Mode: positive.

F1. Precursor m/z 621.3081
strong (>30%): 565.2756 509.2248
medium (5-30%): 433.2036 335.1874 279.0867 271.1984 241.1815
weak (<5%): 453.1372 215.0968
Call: Ion formula C33H51O7P2+; adduct and structure open. This scan alone may not settle the call. Much of the strong signal is not assigned to this ion. It comes off at 2318 s.

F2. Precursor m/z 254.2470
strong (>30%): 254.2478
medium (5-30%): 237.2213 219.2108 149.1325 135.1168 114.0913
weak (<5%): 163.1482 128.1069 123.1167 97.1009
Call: Tentatively the lipid FA 16:1 amide (C16H31NO, [M+H]+). It comes off at 2335 s.

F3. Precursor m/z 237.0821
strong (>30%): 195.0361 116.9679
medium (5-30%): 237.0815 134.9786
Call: Probably not a sample metabolite as such: calcium adduct ion, CaC8H21O3S+. It comes off at 2260 s.

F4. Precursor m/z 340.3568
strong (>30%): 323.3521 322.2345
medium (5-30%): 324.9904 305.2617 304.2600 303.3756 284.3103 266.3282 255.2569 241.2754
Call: Best ion formula, uncertain: C22H46NO+. This scan alone may not settle the call. It comes off at 2314 s.

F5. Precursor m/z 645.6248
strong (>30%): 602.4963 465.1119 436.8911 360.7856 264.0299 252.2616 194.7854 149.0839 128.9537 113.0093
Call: Likely inorganic or metal-containing ion. It comes off at 2321 s.

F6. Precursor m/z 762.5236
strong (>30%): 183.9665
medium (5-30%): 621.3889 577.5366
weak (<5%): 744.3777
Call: Best ion formula, uncertain: C40H77NO10P+. This scan alone may not settle the call. Much of the strong signal is not assigned to this ion. It comes off at 2238 s.

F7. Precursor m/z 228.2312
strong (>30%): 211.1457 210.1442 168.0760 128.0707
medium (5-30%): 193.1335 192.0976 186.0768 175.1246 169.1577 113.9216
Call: Best ion formula, uncertain: C14H30NO+. Much of the strong signal is not assigned to this ion. It comes off at 2290 s.

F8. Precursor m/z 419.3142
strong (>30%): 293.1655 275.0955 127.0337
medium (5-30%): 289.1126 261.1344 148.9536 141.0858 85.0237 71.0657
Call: Best ion formula, uncertain: C26H43O4+. This scan alone may not settle the call. Much of the strong signal is not assigned to this ion. It comes off at 2309 s.

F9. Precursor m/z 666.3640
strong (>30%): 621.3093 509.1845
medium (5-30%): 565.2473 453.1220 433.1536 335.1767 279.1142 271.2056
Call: Candidate ion formulas, none certain: C29H57NNaO14+, score 0.23. Precursor loses C2H7N to 621.3093. It comes off at 2252 s.

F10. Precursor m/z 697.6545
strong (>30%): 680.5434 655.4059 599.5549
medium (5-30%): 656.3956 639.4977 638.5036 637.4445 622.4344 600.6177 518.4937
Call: Ion formula C44H86N2NaO2+; adduct and structure open. Another ion of the same compound would help confirm this. Much of the strong signal is not assigned to this ion. It comes off at 2256 s.

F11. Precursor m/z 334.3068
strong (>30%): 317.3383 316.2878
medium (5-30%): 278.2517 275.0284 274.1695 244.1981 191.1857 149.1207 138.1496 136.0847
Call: Best ion formula, uncertain: C20H41NNaO+. Another ion of the same compound would help confirm this. It comes off at 2311 s.

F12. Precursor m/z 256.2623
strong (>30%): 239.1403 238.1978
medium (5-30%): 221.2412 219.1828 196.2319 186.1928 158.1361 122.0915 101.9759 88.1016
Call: Best ion formula, uncertain: C16H34NO+. This scan alone may not settle the call. Much of the strong signal is not assigned to this ion. It comes off at 2262 s.

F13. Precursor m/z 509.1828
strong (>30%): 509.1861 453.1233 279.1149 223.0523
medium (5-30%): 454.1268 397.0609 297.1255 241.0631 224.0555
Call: Likely metal adduct ion. It comes off at 2203 s.

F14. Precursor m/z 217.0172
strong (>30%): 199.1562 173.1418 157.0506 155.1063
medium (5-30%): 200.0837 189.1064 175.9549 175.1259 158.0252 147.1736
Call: Fragments with one fitting formula: 157.0506 C8H5N4+. It comes off at 2292 s.

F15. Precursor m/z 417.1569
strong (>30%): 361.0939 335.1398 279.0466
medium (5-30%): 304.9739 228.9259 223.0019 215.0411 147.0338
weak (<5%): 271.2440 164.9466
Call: Best ion formula, uncertain: C19H31O6P2+. This scan alone may not settle the call. It comes off at 2248 s.

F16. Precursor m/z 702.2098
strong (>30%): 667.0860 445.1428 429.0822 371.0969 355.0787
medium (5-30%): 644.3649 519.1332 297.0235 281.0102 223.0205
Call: Likely siloxane background ion. This scan alone may not settle the call. It comes off at 2228 s.

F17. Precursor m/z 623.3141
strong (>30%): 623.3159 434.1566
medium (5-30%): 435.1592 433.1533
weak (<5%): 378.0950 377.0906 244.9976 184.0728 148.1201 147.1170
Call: Best ion formula, uncertain: C33H51O7P2+. What was isolated is the M+2 isotope of that ion. It comes off at 2273 s.

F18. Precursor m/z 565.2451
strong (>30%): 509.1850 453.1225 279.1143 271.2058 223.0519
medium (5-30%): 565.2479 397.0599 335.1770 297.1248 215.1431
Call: Best ion formula, uncertain: C29H43O7P2+. It comes off at 2201 s.

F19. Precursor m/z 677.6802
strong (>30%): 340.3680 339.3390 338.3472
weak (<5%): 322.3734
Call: Best ion formula, uncertain: C44H87N2O2+. What was isolated is the M+2 isotope of that ion. It comes off at 2266 s.

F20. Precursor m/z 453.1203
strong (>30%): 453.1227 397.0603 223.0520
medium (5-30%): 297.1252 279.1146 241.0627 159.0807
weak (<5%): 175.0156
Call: Candidate ion formulas, none certain: C21H27O7P2+, score 0.33. Precursor loses C4H8 to 397.0603. It comes off at 2215 s.

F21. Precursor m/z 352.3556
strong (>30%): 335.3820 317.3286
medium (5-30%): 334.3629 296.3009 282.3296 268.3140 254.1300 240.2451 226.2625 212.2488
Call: Ion formula C23H46NO+; adduct and structure open. This scan alone may not settle the call. Much of the strong signal is not assigned to this ion. It comes off at 2316 s.

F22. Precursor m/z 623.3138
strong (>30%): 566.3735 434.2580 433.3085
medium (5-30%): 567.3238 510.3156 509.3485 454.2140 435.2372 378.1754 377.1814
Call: Best ion formula, uncertain: C33H51O7P2+. What was isolated is the M+2 isotope of that ion. It comes off at 2203 s.

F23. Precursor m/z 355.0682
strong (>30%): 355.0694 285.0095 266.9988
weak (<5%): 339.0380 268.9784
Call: Likely siloxane background ion. It comes off at 2275 s.

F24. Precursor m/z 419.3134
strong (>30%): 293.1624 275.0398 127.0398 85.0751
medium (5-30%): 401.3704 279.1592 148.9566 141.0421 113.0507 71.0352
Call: Best ion formula, uncertain: C26H43O4+. Much of the strong signal is not assigned to this ion. It comes off at 2247 s.

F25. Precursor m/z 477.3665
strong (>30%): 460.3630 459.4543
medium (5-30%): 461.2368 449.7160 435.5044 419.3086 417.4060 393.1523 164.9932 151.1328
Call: Best ion formula, uncertain: C28H49N2O4+. This scan alone may not settle the call. It comes off at 2331 s.

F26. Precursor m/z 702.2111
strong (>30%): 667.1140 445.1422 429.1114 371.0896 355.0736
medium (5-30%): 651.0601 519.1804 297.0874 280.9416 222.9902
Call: Likely siloxane background ion. This scan alone may not settle the call. It comes off at 2294 s.

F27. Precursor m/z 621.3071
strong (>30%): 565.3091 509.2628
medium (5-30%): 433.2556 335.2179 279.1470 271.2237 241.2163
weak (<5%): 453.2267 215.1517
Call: Ion formula C33H51O7P2+; adduct and structure open. This scan alone may not settle the call. Much of the strong signal is not assigned to this ion. It comes off at 2251 s.

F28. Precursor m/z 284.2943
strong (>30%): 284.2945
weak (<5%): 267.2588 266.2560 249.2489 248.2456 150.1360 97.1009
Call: Best ion formula, uncertain: C18H38NO+. It comes off at 2318 s.

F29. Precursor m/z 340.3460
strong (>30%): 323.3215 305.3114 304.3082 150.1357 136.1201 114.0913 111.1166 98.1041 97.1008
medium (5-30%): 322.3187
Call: Precursor loses NH3 to 323.3215, H2O + NH3 to 305.3114. Fragments with one fitting formula: 114.0913 C6H12NO+, 111.1166 C8H15+, 97.1008 C7H13+. It comes off at 2248 s.

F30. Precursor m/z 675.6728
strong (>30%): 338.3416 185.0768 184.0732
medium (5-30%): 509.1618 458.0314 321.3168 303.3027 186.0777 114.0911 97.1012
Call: Fragments with one fitting formula: 114.0911 C6H12NO+, 97.1012 C7H13+. It comes off at 2245 s.

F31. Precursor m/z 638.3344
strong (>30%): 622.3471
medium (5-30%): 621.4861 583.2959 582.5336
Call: Best ion formula, uncertain: C33H54NO7P2+. Another ion of the same compound would help confirm this. It comes off at 2201 s.

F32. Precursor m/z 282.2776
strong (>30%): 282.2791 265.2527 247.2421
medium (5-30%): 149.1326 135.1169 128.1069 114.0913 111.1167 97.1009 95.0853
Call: Tentatively the lipid FA 18:1 amide (C18H35NO, [M+H]+). It comes off at 2227 s.

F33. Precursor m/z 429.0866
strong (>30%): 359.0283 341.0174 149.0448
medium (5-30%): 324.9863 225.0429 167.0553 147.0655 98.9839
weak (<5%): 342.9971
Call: Likely siloxane background ion. It comes off at 2280 s.

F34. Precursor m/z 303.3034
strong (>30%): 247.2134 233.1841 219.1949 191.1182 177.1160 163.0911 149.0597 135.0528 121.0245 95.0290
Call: Ion formula C22H39+; adduct and structure open. This scan alone may not settle the call. Much of the strong signal is not assigned to this ion. It comes off at 2265 s.

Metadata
Organism or sample type: Homo sapiens
Mass spectrometer: LTQ Orbitrap Velos
Sample metadata: method: lipidomics, positive mode; time: 3 hours; treatment: mock infection; material: Calu-3 2B4 cells
Title: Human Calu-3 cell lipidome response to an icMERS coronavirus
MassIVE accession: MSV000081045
